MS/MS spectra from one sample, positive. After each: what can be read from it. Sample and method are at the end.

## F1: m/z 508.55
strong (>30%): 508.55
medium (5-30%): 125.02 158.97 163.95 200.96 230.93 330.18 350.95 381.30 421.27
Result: Ion formula probably C34H70NO+. A better scan would help confirm this. RT 751 s.

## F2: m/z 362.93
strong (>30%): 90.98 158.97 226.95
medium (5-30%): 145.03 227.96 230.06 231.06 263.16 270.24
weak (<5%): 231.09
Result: Likely inorganic or metal-containing ion. A better scan would help confirm this. RT 752 s.

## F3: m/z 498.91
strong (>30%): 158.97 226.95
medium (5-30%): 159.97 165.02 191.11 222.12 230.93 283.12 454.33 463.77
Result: Likely inorganic or metal-containing ion. A better scan would help confirm this. RT 754 s.

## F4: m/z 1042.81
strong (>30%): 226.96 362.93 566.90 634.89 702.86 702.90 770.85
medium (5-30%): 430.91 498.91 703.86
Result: Ion formula probably C64H109NNaO8+. This ion alone may not settle the call. RT 754 s.

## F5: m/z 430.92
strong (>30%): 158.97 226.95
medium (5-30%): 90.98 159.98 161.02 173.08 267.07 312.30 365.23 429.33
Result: Likely inorganic or metal-containing ion. A better scan would help confirm this. RT 761 s.

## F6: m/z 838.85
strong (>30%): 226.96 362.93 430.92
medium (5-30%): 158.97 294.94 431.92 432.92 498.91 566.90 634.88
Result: Likely salt cluster ion: C12H12O24Na13+. A better scan would help confirm this. RT 763 s.

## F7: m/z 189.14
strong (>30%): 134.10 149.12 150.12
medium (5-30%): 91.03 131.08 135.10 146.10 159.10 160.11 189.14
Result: Composition C12H17N2+; not identified further. A better scan would help confirm this. RT 764 s.

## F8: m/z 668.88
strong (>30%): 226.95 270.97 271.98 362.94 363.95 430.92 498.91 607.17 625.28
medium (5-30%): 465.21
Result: Likely inorganic or metal-containing ion. A better scan would help confirm this. RT 778 s.

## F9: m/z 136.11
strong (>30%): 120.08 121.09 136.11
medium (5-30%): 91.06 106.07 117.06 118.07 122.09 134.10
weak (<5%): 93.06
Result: Ion formula probably C9H14N+. A better scan would help confirm this. RT 780 s.

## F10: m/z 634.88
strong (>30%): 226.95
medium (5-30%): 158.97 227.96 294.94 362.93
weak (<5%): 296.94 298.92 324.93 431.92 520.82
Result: Likely inorganic or metal-containing ion. A better scan would help confirm this. RT 781 s.

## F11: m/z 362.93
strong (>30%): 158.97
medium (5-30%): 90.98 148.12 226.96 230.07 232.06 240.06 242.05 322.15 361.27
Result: Likely inorganic or metal-containing ion. A better scan would help confirm this. RT 784 s.

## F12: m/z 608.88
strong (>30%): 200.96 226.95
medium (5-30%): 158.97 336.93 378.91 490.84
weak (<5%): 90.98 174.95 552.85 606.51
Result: Likely inorganic or metal-containing ion. A better scan would help confirm this. RT 792 s.

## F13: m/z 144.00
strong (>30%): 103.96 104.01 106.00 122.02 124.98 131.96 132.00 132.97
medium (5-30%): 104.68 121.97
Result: Likely inorganic or metal-containing ion. A better scan would help confirm this. RT 798 s.

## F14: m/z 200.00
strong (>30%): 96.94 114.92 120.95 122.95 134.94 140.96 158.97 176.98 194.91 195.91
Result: Likely inorganic or metal-containing ion. A better scan would help confirm this. RT 802 s.

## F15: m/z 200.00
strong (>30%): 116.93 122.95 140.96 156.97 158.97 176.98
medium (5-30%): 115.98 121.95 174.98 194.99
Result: Ion formula probably C4H11NO2PS2+. A better scan would help confirm this. RT 839 s.

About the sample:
Mass spectrometer: maXis
Run type: blank
Title: CF sinusitis samples
Keywords: cystic fibrosis, sinusitis, sputum
